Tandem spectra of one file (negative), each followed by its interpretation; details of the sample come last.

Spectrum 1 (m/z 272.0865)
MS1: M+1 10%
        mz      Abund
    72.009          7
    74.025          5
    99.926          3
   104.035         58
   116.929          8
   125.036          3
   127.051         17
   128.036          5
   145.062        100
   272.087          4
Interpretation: Fragments with one fitting formula: 145.062 C5H9N2O3-, 128.036 C5H6NO3-, 127.051 C5H7N2O2-, 104.035 C3H6NO3-, 72.009 C2H2NO2-. Observed at 411 s. Collision energy 77.

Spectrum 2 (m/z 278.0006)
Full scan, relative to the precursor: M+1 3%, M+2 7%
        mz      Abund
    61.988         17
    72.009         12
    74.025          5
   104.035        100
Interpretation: Ranked ion formulas (unconfirmed): C7H9N3O5PS- 0.74. Under C7H9N3O5PS-: fragment formulas: 74.025 C2H4NO2-, 72.009 C2H2NO2-. Observed at 411 s. Collision energy 77.

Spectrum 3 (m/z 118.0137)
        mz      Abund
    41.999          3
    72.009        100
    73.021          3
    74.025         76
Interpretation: Mass differences fit CO2 to 74.025, CH2O2 to 72.009. Fragments with one fitting formula: 74.025 C2H4NO2-, 72.009 C2H2NO2-. Possible markers: 74.025 (glycinate). The spectrum may be mixed. Observed at 411 s. Collision energy 77.

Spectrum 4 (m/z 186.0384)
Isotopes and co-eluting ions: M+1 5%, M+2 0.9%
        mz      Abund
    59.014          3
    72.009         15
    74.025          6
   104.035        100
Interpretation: [M-H+HCOONa]- of C4H9NO3, probably threonine, CC(O)C(N)C(=O)O. This ion alone may not settle the call. Confidence 0.76. Observed at 411 s. Collision energy 77.
Fragment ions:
- 72.009: C2H2NO2-
- 74.025: C2H4NO2- glycinate
- 104.035: C3H6NO3- (C2H3NaO2 lost)

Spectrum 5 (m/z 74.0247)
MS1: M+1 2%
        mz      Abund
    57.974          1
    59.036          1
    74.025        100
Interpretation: Ion formula C2H4NO2-; adduct and structure open. This scan alone may not settle the call. Observed at 412 s. Collision energy 77.

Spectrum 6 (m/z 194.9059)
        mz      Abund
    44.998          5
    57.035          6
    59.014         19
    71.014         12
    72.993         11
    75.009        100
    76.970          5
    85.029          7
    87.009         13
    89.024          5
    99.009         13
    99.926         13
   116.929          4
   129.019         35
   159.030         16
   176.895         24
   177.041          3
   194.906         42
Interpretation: Reads as inorganic or metal-containing ion. This scan alone may not settle the call. Confidence 0.78. The spectrum may be mixed. Observed at 412 s. Collision energy 77.

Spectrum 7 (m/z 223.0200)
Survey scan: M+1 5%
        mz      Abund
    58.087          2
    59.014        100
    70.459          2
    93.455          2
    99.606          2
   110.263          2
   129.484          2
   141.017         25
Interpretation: Probably not a sample metabolite as such: salt cluster ion, C6H9O6Na2-. This scan alone may not settle the call. Confidence 0.95. Observed at 412 s. Collision energy 77.

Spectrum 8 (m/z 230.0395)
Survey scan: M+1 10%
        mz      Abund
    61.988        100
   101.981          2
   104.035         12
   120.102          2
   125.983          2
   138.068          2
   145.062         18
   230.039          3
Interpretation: Fragments with one fitting formula: 104.035 C3H6NO3-. Observed at 413 s. Collision energy 77.

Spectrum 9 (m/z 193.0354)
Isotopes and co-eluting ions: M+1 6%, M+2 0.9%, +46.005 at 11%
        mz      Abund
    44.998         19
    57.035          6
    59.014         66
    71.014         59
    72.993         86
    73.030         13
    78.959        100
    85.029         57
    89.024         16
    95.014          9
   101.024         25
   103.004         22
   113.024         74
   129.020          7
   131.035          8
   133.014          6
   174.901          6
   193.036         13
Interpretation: Tentatively 2,3,4,5-tetrahydroxy-6-oxohexanoic acid, O=CC(O)C(O)C(O)C(O)C(=O)O or a related isomer (C6H10O7, [M-H]-). Class: Organooxygen compounds. Confidence 0.61. Observed at 420 s. Collision energy 77.
Fragment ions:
- 44.998: CHO2-
- 57.035: C3H5O-
- 59.014: C2H3O2-
- 71.014: C3H3O2-
- 72.993: C2HO3-
- 73.030: C3H5O2-
- 85.029: C4H5O2-
- 89.024: C3H5O3-
- 95.014: C5H3O2- (CH6O5 lost)
- 101.024: C4H5O3- (C2H4O4 lost)
- 103.004: C3H3O4- (C3H6O3 lost)
- 113.024: C5H5O3- (CH4O4 lost)
- 129.020: C5H5O4- (CH2O2 + H2O lost)
- 131.035: C5H7O4- (CH2O3 lost)
- 133.014: C4H5O5- (C2H4O2 lost)
- 193.036: C6H9O7- precursor
Possible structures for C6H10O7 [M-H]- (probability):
- 2,3,4,5-tetrahydroxy-6-oxohexanoic acid, O=CC(O)C(O)C(O)C(O)C(=O)O, p=0.61
- Glucuronic acid, O=C(O)C1OC(O)C(O)C(O)C1O, p=0.15
- 2,3,4-trihydroxy-3-(hydroxymethyl)-5-oxopentanoic acid, O=CC(O)C(O)(CO)C(O)C(=O)O, p=0.04
- not listed, p=0.20

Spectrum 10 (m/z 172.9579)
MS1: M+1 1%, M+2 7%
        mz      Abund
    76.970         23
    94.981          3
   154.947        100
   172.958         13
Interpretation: Reads as inorganic or metal-containing ion. Confidence 0.80. Observed at 420 s. Collision energy 77.

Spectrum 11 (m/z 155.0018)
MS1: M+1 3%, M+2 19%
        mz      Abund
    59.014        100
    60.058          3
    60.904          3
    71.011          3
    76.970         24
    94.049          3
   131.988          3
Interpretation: Reads as inorganic or metal-containing ion. This scan alone may not settle the call. Confidence 0.78. Observed at 422 s. Collision energy 77.

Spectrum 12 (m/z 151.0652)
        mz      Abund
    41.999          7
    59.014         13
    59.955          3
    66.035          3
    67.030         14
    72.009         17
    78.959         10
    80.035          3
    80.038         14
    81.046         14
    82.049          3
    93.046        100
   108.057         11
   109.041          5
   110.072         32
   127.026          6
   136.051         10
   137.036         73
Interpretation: Fragments with one fitting formula: 72.009 C2H2NO2-. The spectrum may be mixed. Observed at 423 s. Collision energy 77.

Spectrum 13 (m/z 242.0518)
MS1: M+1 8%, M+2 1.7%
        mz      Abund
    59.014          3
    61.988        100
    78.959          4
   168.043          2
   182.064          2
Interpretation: Ion formula probably C6H12NO9-. Confidence 0.70. Observed at 424 s. Collision energy 77.

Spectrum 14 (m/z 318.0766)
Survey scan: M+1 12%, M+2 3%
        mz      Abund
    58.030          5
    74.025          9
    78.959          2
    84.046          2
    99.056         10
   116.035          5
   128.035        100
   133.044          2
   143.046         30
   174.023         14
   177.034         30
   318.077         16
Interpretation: Tentatively NC(CSCN1C(=O)CCC1C(=O)O)C(=O)NCC(=O)O or a related isomer (C11H17N3O6S, [M-H]-). Class: Carboxylic acids and derivatives. Confidence 0.56. Observed at 425 s. Collision energy 77.
Fragment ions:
- 58.030: C2H4NO-
- 74.025: C2H4NO2-
- 99.056: C4H7N2O-
- 116.035: C4H6NO3-
- 128.035: C5H6NO3-
- 143.046: C5H7N2O3-
- 174.023: C6H8NO3S-
- 177.034: C5H9N2O3S-
- 318.077: C11H16N3O6S- precursor
Possible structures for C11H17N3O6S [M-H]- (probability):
- NC(CSCN1C(=O)CCC1C(=O)O)C(=O)NCC(=O)O, p=0.56
- not listed, p=0.44

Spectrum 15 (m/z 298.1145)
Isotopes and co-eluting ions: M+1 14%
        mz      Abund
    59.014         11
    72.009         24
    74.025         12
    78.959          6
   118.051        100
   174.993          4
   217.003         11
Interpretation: Likely formula C9H19NO7 ([M+HCOO]-, ion C10H20NO9-). Confidence 0.73. Observed at 425 s. Collision energy 77.
Fragment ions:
- 59.014: C2H3O2-
- 72.009: C2H2NO2-
- 74.025: C2H4NO2-
- 118.051: C4H8NO3-
Possible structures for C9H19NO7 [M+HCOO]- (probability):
- CC(O)C(N)C(=O)OCC(O)C(O)C(O)CO (in silico), p=0.16
- not listed, p=0.84

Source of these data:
Species: Mus musculus
MS platform: Thermo orbitrap exploris 240
Study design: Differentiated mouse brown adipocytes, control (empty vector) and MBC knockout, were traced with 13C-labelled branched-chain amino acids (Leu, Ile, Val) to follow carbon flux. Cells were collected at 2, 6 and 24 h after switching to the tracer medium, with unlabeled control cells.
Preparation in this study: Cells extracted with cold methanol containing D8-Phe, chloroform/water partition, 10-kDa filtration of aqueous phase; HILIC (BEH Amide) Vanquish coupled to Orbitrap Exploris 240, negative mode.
Time: 2 h
Genotype: control (empty vector)
Material: differentiated brown adipocytes
Treatment: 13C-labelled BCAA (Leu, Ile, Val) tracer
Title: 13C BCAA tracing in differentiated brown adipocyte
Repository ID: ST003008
